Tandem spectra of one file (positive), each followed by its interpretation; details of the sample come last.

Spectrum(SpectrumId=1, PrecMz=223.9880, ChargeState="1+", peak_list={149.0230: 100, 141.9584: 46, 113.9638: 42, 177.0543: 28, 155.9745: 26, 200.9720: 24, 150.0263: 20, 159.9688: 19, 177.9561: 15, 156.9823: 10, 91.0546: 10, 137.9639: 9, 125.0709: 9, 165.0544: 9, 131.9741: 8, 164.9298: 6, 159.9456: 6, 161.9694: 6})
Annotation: Likely inorganic or metal-containing ion. (p = 0.80). Retention time: 4.4 min.

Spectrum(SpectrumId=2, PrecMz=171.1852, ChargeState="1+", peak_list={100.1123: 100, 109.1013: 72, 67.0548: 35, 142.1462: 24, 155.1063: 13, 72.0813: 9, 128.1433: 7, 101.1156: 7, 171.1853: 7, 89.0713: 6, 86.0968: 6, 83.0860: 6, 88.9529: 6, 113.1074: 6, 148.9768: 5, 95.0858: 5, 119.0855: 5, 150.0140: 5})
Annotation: Likely formula C10H22N2 ([M+H]+, ion C10H23N2+). (p = 0.84). Retention time: 4.5 min.
Peak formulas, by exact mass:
- m/z 67.0548 C5H7+
- m/z 72.0813 C4H10N+ loss of C6H13N
- m/z 83.0860 C6H11+ loss of C4H12N2
- m/z 86.0968 C5H12N+ loss of C5H11N
- m/z 100.1123 C6H14N+ loss of C4H9N
- m/z 113.1074 C6H13N2+ loss of C4H10
- m/z 128.1433 C8H18N+ loss of C2H5N
- m/z 171.1853 C10H23N2+ (precursor)

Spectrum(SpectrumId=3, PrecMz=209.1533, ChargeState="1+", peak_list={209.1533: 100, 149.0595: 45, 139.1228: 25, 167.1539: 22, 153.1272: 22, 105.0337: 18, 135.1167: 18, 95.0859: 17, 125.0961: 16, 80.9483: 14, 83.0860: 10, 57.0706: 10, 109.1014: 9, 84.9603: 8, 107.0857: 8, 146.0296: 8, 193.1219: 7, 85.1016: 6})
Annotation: Ion formula probably C13H21O2+. (p = 0.72). Retention time: 4.6 min.
Peak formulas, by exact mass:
- m/z 57.0706 C4H9+
- m/z 83.0860 C6H11+
- m/z 85.1016 C6H13+
- m/z 95.0859 C7H11+
- m/z 105.0337 C7H5O+
- m/z 107.0857 C8H11+
- m/z 109.1014 C8H13+
- m/z 125.0961 C8H13O+ loss of C5H8O
- m/z 135.1167 C10H15+ loss of C3H6O2
- m/z 153.1272 C10H17O+ loss of C3H4O
- m/z 193.1219 C12H17O2+ loss of CH4
- m/z 209.1533 C13H21O2+ (precursor)

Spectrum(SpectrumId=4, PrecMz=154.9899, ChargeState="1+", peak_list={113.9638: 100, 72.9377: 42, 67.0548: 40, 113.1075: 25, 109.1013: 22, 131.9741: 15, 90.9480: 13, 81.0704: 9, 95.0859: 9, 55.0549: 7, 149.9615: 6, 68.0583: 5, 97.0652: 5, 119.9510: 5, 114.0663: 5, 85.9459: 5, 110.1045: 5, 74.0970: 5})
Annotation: Likely iron adduct ion: FeC4H7N2O+. (p = 0.94). Retention time: 4.6 min.

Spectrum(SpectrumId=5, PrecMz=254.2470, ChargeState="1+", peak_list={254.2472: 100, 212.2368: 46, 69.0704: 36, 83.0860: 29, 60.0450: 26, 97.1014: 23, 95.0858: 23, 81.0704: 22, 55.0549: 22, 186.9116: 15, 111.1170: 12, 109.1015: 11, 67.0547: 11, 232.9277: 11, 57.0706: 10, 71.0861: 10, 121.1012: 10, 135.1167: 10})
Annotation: Likely formula C16H31NO ([M+H]+, ion C16H32NO+). (p = 0.86). Retention time: 4.5 min.
Peak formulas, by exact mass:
- m/z 55.0549 C4H7+
- m/z 57.0706 C4H9+
- m/z 60.0450 C2H6NO+
- m/z 67.0547 C5H7+
- m/z 69.0704 C5H9+
- m/z 71.0861 C5H11+
- m/z 81.0704 C6H9+
- m/z 83.0860 C6H11+
- m/z 95.0858 C7H11+
- m/z 97.1014 C7H13+
- m/z 109.1015 C8H13+
- m/z 111.1170 C8H15+
- m/z 121.1012 C9H13+
- m/z 135.1167 C10H15+
- m/z 212.2368 C14H30N+ loss of C2H2O
- m/z 254.2472 C16H32NO+ (precursor)
Ranked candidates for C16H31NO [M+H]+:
- 0.22 N-[(E)-tetradec-2-enyl]acetamide, CCCCCCCCCCCC=CCNC(C)=O
- 0.78 not listed

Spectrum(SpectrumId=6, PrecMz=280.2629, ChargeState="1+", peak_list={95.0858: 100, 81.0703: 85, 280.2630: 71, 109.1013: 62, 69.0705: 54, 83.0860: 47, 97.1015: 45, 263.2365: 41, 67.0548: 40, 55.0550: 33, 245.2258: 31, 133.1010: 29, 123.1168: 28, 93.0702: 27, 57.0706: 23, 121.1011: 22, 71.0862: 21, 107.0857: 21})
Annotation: Tentatively the lipid FA 18:2 amide (C18H33NO, [M+H]+). (p = 0.66). Retention time: 4.6 min.
Peak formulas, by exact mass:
- m/z 55.0550 C4H7+
- m/z 57.0706 C4H9+
- m/z 67.0548 C5H7+
- m/z 69.0705 C5H9+
- m/z 71.0862 C5H11+
- m/z 81.0703 C6H9+
- m/z 83.0860 C6H11+
- m/z 93.0702 C7H9+
- m/z 95.0858 C7H11+
- m/z 97.1015 C7H13+
- m/z 107.0857 C8H11+
- m/z 109.1013 C8H13+
- m/z 121.1011 C9H13+
- m/z 123.1168 C9H15+
- m/z 133.1010 C10H13+
- m/z 245.2258 C18H29+ loss of H2O + NH3
- m/z 263.2365 C18H31O+ loss of NH3
- m/z 280.2630 C18H34NO+ (precursor)

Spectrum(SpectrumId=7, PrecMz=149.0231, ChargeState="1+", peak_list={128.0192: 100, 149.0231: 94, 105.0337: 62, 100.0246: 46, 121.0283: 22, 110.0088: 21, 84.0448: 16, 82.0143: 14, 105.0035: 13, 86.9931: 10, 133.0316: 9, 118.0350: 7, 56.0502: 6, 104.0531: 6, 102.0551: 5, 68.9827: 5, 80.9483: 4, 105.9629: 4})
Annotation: The ion is C8H5O3+. Retention time: 4.4 min.

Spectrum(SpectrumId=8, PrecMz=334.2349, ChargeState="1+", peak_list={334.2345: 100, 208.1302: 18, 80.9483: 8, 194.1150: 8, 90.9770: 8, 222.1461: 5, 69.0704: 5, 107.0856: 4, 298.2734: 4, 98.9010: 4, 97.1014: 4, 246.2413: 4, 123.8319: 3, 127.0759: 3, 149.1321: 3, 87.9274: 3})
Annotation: Ion formula probably C18H33NNaO3+. A better scan would help confirm this. (p = 0.72). Retention time: 4.6 min.
Peak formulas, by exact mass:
- m/z 69.0704 C5H9+
- m/z 97.1014 C7H13+
- m/z 107.0856 C8H11+
- m/z 127.0759 C7H11O2+
- m/z 149.1321 C11H17+
- m/z 194.1150 C9H17NNaO2+
- m/z 208.1302 C10H19NNaO2+
- m/z 222.1461 C11H21NNaO2+
- m/z 334.2345 C18H33NNaO3+ (precursor)

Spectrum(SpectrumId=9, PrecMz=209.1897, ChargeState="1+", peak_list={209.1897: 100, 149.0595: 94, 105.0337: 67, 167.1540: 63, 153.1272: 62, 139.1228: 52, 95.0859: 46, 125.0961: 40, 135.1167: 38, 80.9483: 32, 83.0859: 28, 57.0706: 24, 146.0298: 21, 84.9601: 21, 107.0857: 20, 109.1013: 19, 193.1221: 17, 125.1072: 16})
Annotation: The ion is C14H25O+. Retention time: 4.6 min.

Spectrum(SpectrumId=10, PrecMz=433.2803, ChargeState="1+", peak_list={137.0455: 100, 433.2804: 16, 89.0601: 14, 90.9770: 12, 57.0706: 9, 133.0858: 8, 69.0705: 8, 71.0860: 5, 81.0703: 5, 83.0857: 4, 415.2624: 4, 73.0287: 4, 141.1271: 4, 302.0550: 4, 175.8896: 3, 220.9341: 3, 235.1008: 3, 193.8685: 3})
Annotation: Ranked ion formulas (unconfirmed): C23H37N4O4+ 0.18. Small ions: 137.0455 C5H5N4O+, 133.0858 C6H13O3+, 89.0601 C4H9O2+. Retention time: 4.6 min.

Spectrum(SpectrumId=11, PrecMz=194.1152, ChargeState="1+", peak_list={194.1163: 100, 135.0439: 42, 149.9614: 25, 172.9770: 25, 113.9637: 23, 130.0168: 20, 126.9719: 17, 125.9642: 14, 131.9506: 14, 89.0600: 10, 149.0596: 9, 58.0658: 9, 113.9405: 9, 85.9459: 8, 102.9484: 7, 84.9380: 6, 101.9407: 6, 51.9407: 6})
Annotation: Likely inorganic or metal-containing ion. A better scan would help confirm this. (p = 0.78). Retention time: 4.5 min.

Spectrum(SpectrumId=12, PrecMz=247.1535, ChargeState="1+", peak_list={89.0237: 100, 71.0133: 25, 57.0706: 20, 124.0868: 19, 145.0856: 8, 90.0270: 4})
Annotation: [M+H]+ of C12H22O5; best candidate, uncertain: dibutyl (s)-malate, CCCCOC(=O)CC(O)C(=O)OCCCC. Class: Hydroxy acids and derivatives. (p = 0.67). Retention time: 4.5 min.
Peak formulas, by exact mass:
- m/z 57.0706 C4H9+
- m/z 71.0133 C3H3O2+
- m/z 89.0237 C3H5O3+
- m/z 145.0856 C7H13O3+
Ranked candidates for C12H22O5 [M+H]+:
- 0.67 dibutyl (s)-malate, CCCCOC(=O)CC(O)C(=O)OCCCC
- 0.33 not listed

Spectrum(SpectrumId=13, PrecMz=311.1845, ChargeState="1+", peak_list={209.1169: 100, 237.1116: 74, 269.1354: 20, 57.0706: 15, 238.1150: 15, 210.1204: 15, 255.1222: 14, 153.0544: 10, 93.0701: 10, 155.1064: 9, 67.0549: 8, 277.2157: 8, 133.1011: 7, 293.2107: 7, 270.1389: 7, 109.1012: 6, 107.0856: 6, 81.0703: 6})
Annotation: Likely formula C17H26O5 ([M+H]+, ion C17H27O5+). (p = 0.87). Retention time: 4.5 min.
Peak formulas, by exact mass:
- m/z 57.0706 C4H9+
- m/z 67.0549 C5H7+
- m/z 81.0703 C6H9+
- m/z 93.0701 C7H9+
- m/z 107.0856 C8H11+
- m/z 109.1012 C8H13+
- m/z 133.1011 C10H13+
- m/z 153.0544 C8H9O3+
- m/z 155.1064 C9H15O2+
- m/z 209.1169 C12H17O3+
- m/z 237.1116 C13H17O4+ loss of C4H10O
- m/z 255.1222 C13H19O5+ loss of C4H8

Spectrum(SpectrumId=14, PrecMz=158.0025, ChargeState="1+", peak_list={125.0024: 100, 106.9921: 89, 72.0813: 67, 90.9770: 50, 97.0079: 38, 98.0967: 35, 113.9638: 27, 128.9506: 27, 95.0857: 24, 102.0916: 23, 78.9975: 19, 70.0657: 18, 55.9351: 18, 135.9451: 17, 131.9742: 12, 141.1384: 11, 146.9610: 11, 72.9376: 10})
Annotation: Unassigned. Retention time: 4.7 min.

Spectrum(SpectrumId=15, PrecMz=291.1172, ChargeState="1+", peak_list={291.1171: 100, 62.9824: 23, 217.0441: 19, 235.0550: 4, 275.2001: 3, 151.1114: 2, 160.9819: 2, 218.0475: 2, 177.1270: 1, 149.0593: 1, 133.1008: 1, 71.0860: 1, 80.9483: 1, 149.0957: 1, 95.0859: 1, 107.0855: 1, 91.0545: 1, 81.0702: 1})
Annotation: Neutral losses: C4H8 to 235.0550. Small ions: 151.1114 C10H15O+. Retention time: 4.5 min.

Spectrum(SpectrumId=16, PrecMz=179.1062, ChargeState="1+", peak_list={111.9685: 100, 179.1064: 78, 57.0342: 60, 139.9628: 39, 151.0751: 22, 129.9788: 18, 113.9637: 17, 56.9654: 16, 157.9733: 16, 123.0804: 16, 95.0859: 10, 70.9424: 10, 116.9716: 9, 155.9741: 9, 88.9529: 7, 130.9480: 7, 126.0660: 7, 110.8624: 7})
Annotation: The ion is C11H15O2+. A better scan would help confirm this. Much of the strong signal is not assigned to this ion. Retention time: 4.5 min.

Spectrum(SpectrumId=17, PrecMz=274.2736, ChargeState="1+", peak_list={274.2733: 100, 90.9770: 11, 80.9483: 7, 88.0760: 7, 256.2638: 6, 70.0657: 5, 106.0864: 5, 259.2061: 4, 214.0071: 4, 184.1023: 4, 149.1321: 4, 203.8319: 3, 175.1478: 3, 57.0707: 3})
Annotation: The ion is C16H36NO2+. Retention time: 4.4 min.

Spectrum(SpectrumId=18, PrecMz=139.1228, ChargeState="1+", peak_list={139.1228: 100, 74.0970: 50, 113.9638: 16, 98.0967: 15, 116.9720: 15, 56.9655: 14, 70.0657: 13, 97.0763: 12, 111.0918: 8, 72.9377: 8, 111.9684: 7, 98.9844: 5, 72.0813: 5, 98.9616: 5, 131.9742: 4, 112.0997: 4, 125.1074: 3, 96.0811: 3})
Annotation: Ion formula probably C8H15N2+. This spectrum alone may not be enough to confirm it. (p = 0.73). Retention time: 4.6 min.
Peak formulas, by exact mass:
- m/z 70.0657 C4H8N+ loss of C4H7N
- m/z 72.0813 C4H10N+ loss of C4H5N
- m/z 74.0970 C4H12N+ loss of C4H3N
- m/z 96.0811 C6H10N+ loss of C2H5N
- m/z 97.0763 C5H9N2+ loss of C3H6
- m/z 98.0967 C6H12N+ loss of C2H3N
- m/z 111.0918 C6H11N2+ loss of C2H4
- m/z 125.1074 C7H13N2+ loss of CH2
- m/z 139.1228 C8H15N2+ (precursor)

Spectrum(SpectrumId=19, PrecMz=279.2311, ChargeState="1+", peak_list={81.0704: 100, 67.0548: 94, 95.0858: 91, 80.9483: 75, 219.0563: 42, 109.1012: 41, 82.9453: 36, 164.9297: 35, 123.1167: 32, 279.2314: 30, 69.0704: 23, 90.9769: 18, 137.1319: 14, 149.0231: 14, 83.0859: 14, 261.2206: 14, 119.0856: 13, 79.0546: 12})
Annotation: Tentatively the lipid FA 18:2;O (C18H32O3, [M+H-H2O]+). (p = 0.54). Retention time: 4.4 min.
Peak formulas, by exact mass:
- m/z 67.0548 C5H7+
- m/z 69.0704 C5H9+
- m/z 79.0546 C6H7+
- m/z 81.0704 C6H9+
- m/z 83.0859 C6H11+
- m/z 95.0858 C7H11+
- m/z 109.1012 C8H13+
- m/z 119.0856 C9H11+
- m/z 123.1167 C9H15+
- m/z 137.1319 C10H17+
- m/z 261.2206 C18H29O+ loss of H2O
- m/z 279.2314 C18H31O2+ (precursor)

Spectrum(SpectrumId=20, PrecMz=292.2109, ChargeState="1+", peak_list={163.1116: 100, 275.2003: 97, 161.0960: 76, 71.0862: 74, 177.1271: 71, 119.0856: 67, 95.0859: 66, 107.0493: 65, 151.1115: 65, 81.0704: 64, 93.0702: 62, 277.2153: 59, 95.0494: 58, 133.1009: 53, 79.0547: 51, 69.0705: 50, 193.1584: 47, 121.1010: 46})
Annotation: Small ions: 133.1009 C10H13+, 121.1010 C9H13+, 119.0856 C9H11+, 95.0859 C7H11+, 93.0702 C7H9+, 81.0704 C6H9+, 79.0547 C6H7+. Retention time: 4.6 min.

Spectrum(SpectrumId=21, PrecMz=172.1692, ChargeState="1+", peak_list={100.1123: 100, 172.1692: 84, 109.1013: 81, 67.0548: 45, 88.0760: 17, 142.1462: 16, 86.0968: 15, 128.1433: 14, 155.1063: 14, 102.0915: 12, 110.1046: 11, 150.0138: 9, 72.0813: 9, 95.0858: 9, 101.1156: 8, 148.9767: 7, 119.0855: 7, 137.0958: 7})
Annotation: Likely formula C10H21NO ([M+H]+, ion C10H22NO+). (p = 0.81). Retention time: 4.5 min.
Peak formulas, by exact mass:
- m/z 67.0548 C5H7+
- m/z 72.0813 C4H10N+
- m/z 86.0968 C5H12N+ loss of C5H10O
- m/z 88.0760 C4H10NO+ loss of C6H12
- m/z 95.0858 C7H11+ loss of C3H11NO
- m/z 100.1123 C6H14N+ loss of C4H8O
- m/z 102.0915 C5H12NO+ loss of C5H10
- m/z 109.1013 C8H13+ loss of C2H9NO
- m/z 128.1433 C8H18N+ loss of C2H4O
- m/z 172.1692 C10H22NO+ (precursor)

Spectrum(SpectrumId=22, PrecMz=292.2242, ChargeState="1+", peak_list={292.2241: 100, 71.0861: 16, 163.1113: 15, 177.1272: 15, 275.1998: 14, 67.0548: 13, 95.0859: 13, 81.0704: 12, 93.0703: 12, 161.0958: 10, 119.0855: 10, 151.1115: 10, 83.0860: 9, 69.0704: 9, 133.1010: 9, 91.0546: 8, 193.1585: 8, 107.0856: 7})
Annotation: Small ions: 95.0859 C7H11+, 91.0546 C7H7+, 83.0860 C6H11+. Possible markers: 91.0546 (benzyl or tropylium). Retention time: 4.6 min.

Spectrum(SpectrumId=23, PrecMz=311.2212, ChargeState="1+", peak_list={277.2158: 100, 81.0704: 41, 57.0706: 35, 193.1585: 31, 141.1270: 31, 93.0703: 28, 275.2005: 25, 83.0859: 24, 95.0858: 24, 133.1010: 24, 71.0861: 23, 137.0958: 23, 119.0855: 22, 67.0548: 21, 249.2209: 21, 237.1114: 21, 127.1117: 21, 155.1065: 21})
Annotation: The ion is C18H31O4+. (p = 0.99). Retention time: 4.6 min.
Peak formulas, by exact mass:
- m/z 57.0706 C4H9+
- m/z 67.0548 C5H7+
- m/z 71.0861 C5H11+
- m/z 81.0704 C6H9+
- m/z 83.0859 C6H11+
- m/z 93.0703 C7H9+
- m/z 95.0858 C7H11+
- m/z 119.0855 C9H11+
- m/z 127.1117 C8H15O+
- m/z 133.1010 C10H13+
- m/z 137.0958 C9H13O+
- m/z 141.1270 C9H17O+
- m/z 155.1065 C9H15O2+
- m/z 193.1585 C13H21O+
- m/z 249.2209 C17H29O+ loss of CH2O3
- m/z 275.2005 C18H27O2+ loss of 2 H2O

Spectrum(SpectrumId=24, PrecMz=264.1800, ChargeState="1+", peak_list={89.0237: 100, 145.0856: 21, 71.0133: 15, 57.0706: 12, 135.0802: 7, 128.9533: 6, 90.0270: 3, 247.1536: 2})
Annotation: [M+NH4]+ of C12H22O5, probably dibutyl (s)-malate, CCCCOC(=O)CC(O)C(=O)OCCCC. (p = 0.73). Retention time: 4.5 min.
Peak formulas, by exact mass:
- m/z 57.0706 C4H9+ (*CCCC)
- m/z 71.0133 C3H3O2+
- m/z 89.0237 C3H5O3+
- m/z 135.0802 C9H11O+
- m/z 145.0856 C7H13O3+
Ranked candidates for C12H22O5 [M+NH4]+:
- 0.73 dibutyl (s)-malate, CCCCOC(=O)CC(O)C(=O)OCCCC
- 0.27 not listed

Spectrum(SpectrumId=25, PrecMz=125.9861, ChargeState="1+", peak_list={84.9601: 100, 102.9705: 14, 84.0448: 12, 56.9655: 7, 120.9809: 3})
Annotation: Likely calcium adduct ion: CaC3H4NO2+. (p = 0.65). Retention time: 4.5 min.

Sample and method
Source: Homo sapiens
Instrument: Q Exactive
Study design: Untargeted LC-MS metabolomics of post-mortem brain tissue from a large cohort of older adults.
Material: brain tissue
Title: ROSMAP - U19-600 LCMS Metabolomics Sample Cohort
